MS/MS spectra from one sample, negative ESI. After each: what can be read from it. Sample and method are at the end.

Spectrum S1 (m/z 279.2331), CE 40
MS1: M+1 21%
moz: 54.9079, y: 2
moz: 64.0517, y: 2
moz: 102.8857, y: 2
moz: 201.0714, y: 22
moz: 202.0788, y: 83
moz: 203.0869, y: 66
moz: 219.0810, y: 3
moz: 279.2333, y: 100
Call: Ion formula probably C18H31O2-. Some main peaks are unassigned, so the spectrum may be mixed. Elutes at 1.2 min.

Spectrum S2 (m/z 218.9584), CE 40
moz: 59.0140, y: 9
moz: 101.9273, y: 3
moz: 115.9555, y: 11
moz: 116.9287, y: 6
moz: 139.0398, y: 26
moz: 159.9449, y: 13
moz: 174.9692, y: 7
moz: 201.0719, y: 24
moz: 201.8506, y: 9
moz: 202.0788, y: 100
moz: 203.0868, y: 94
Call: Not annotated. Elutes at 1.2 min.

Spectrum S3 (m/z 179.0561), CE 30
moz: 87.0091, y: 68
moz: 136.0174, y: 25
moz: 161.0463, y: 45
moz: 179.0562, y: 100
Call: Likely formula C6H12O6 ([M-H]-, ion C6H11O6-). Confidence 0.82. The spectrum may be mixed. Elutes at 1.3 min.
Peak formulas, by exact mass: 87.0091 C3H3O3-; 161.0463 C6H9O5-; 179.0562 C6H11O6- precursor
Chance of each structure for C6H12O6 [M-H]-: myo-Inositol, OC1C(O)C(O)C(O)C(O)C1O, p=0.36; other, p=0.64

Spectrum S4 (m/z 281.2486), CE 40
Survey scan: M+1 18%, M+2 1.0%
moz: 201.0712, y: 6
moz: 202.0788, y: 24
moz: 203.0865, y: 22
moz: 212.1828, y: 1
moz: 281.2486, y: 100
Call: The ion is C18H33O2-. Elutes at 1.3 min.

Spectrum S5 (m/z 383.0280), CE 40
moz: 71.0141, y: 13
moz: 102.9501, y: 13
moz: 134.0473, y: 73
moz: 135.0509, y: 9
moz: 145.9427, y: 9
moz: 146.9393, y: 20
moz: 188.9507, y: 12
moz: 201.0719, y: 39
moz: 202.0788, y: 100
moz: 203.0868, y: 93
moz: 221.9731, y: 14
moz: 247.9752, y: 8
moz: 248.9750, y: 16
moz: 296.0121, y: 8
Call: Fragments with one fitting formula: 134.0473 C5H4N5-, 71.0141 C3H3O2-. Possible markers: 134.0473 (deprotonated adenine). Elutes at 1.2 min.

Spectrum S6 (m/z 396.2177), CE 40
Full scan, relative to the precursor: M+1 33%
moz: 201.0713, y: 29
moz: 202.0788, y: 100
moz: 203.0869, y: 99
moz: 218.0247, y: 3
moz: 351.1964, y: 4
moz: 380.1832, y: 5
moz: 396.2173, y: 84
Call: Ranked ion formulas (unconfirmed): C24H30NO4- (87% of fragment height). If right, neutral C24H31NO4, [M-H]-. Elutes at 1.2 min.

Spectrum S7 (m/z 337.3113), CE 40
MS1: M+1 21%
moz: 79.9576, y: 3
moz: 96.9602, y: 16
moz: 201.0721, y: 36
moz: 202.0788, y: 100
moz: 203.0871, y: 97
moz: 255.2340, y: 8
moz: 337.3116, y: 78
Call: The ion is C22H41O2-. Some main peaks are unassigned, so the spectrum may be mixed. Elutes at 1.2 min.

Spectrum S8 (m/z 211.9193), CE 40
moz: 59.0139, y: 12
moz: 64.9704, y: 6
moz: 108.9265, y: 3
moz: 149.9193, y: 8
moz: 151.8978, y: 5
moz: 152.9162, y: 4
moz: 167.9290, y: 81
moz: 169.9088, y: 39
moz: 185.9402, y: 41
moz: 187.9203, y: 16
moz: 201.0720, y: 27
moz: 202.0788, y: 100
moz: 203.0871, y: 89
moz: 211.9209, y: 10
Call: Likely inorganic or metal-containing ion. Confidence 0.80. Elutes at 1.3 min.

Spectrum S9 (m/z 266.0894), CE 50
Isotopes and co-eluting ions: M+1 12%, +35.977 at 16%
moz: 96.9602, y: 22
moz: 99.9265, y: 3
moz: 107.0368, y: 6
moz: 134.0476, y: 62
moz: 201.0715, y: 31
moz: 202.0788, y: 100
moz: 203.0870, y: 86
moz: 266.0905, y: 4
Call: Ion formula probably C10H12N5O4-. Some main peaks are unassigned, so the spectrum may be mixed. Elutes at 1.1 min.

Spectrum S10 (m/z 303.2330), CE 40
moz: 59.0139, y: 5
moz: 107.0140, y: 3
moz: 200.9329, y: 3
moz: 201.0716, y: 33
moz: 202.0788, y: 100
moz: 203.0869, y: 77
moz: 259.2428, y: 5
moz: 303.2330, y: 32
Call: Ion formula probably C20H31O2-. Some main peaks are unassigned, so the spectrum may be mixed. The spectrum may be mixed. Elutes at 1.2 min.

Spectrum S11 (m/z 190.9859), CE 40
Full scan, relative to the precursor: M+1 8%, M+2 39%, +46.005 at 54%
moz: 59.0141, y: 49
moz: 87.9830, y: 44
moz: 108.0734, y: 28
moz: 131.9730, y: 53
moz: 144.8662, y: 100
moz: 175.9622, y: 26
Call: Likely inorganic or metal-containing ion. Confidence 0.80. Elutes at 1.2 min.

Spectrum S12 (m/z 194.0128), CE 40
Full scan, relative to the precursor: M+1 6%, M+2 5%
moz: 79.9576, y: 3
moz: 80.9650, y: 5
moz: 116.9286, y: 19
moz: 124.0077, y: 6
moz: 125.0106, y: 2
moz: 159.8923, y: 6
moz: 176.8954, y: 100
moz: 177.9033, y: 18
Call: The ion is C5H8NO5S-. A better scan would help confirm this. Some main peaks are unassigned, so the spectrum may be mixed. Elutes at 1.3 min.

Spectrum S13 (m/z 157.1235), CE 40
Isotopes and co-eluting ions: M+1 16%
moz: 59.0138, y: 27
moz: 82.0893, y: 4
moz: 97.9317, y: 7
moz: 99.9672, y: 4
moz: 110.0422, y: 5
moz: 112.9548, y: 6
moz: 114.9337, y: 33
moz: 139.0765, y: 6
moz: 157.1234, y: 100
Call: Likely formula C9H18O2 ([M-H]-, ion C9H17O2-). Elutes at 1.1 min.

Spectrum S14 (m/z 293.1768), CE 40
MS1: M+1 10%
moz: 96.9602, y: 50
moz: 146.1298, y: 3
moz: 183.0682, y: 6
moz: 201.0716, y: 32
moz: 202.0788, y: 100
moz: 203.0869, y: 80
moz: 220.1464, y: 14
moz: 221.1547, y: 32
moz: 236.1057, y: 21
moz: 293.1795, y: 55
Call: Likely copper adduct ion: CuC14H32NO-. Confidence 0.62. Elutes at 1.1 min.

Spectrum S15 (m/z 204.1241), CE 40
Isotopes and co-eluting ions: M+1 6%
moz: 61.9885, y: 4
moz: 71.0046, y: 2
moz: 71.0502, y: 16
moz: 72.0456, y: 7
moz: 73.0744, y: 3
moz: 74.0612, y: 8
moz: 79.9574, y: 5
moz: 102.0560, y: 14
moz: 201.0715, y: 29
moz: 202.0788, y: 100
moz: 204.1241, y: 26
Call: The ion is C9H18NO4-. Elutes at 1.2 min.

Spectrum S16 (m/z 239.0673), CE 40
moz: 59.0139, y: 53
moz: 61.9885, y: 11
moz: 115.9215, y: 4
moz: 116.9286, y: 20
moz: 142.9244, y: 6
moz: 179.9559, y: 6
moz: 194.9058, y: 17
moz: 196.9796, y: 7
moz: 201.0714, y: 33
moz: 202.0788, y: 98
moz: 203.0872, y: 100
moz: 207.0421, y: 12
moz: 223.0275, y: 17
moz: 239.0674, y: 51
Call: Fragments with one fitting formula: 59.0139 C2H3O2-. The spectrum may be mixed. Elutes at 1.2 min.

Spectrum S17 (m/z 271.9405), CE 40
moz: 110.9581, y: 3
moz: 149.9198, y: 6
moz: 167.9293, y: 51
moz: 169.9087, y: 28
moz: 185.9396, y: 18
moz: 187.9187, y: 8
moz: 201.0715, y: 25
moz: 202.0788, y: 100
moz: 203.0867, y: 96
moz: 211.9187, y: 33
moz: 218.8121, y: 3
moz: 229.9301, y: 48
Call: Precursor loses C2H2O to 229.9301, C2H4O2 to 211.9187, C3H2O3 to 185.9396. Elutes at 1.2 min.

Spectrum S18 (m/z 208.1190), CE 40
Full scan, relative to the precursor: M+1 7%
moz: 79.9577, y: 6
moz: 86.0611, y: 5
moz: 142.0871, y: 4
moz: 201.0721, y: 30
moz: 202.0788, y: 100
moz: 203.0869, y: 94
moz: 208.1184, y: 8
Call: Ion formula probably C8H18NO5-. Some main peaks are unassigned, so the spectrum may be mixed. Elutes at 1.2 min.

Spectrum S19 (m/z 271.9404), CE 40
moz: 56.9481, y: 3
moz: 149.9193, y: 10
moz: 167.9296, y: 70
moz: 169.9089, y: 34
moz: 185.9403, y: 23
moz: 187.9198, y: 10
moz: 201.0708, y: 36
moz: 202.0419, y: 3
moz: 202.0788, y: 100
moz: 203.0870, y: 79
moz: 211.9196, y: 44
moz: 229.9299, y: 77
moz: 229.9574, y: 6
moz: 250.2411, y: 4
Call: Precursor loses C2H2O to 229.9299, C2H4O2 to 211.9196, C3H2O3 to 185.9403. Elutes at 1.3 min.

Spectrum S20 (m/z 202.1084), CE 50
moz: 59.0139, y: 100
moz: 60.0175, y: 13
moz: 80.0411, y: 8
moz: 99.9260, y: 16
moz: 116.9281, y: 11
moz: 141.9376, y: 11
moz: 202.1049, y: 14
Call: The ion is C9H16NO4-. A better scan would help confirm this. Confidence 0.93. The spectrum may be mixed. Elutes at 1.3 min.
Peak formulas, by exact mass: 59.0139 C2H3O2-

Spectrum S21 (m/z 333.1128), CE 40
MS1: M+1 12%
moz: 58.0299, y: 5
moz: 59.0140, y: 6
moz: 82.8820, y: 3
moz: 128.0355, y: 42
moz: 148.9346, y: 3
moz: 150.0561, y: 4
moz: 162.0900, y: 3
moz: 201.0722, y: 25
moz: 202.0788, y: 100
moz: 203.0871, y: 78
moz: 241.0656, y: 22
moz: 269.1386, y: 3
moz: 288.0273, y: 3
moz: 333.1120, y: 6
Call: Fragments with one fitting formula: 128.0355 C5H6NO3-, 59.0140 C2H3O2-, 58.0299 C2H4NO-. Elutes at 1.1 min.

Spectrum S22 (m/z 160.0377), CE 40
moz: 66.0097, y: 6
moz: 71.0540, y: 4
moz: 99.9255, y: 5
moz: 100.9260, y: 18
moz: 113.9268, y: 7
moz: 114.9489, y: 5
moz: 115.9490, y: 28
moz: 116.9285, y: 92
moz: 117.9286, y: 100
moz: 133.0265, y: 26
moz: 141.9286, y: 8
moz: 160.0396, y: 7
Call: Ion formula probably C5H2N7-. Some main peaks are unassigned, so the spectrum may be mixed. The spectrum may be mixed. Elutes at 1.2 min.

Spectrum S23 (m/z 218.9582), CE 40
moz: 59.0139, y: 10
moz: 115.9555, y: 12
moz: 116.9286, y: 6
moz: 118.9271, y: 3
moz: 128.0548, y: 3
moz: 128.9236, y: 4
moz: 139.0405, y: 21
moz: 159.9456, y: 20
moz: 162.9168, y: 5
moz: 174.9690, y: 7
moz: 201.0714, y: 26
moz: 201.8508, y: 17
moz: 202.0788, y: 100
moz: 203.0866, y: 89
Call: No annotation. Elutes at 1.3 min.

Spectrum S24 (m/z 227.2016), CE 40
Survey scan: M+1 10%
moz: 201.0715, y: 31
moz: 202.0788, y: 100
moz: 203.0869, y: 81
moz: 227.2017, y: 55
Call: The ion is C14H27O2-. Some main peaks are unassigned, so the spectrum may be mixed. Elutes at 1.2 min.

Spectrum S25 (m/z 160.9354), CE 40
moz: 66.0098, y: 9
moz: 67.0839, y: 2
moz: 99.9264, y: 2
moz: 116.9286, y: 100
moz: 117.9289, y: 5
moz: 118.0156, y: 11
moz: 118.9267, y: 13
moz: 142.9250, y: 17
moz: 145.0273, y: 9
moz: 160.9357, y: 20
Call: Likely inorganic or metal-containing ion. Confidence 0.80. Elutes at 1.2 min.

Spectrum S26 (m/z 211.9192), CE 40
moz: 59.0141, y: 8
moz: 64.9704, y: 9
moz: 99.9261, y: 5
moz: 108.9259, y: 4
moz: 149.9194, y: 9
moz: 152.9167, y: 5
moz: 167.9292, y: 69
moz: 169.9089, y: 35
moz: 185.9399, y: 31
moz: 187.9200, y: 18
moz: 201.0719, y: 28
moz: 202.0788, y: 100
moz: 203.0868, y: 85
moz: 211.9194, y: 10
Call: Likely inorganic or metal-containing ion. Confidence 0.80. Elutes at 1.2 min.

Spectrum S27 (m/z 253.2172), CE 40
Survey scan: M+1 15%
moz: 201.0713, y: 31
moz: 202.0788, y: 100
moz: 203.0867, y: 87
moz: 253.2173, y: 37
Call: Likely formula C16H30O2 ([M-H]-, ion C16H29O2-). Some main peaks are unassigned, so the spectrum may be mixed. Elutes at 1.2 min.

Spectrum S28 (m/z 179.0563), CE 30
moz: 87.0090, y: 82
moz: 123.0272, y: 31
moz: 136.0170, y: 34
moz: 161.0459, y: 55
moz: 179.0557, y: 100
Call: Likely formula C6H12O6 ([M-H]-, ion C6H11O6-). Confidence 0.85. Elutes at 1.2 min.
Peak formulas, by exact mass: 87.0090 C3H3O3-; 161.0459 C6H9O5-; 179.0557 C6H11O6- precursor
Chance of each structure for C6H12O6 [M-H]-: myo-Inositol, OC1C(O)C(O)C(O)C(O)C1O, p=0.30; other, p=0.70

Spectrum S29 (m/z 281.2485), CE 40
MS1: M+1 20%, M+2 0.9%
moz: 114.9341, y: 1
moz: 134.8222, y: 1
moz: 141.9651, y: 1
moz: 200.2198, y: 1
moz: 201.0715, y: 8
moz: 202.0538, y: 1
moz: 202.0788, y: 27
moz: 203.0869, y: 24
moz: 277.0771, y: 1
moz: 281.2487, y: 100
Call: The ion is C18H33O2-. Elutes at 1.2 min.

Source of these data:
Acquired on: Thermo Orbitrap Exploris 120
Sample: run type: pooled QC; chromatography: HILIC; Premier ZHILIC column (2.1 × 100 mm, 1.7 μm); material: Colon
Data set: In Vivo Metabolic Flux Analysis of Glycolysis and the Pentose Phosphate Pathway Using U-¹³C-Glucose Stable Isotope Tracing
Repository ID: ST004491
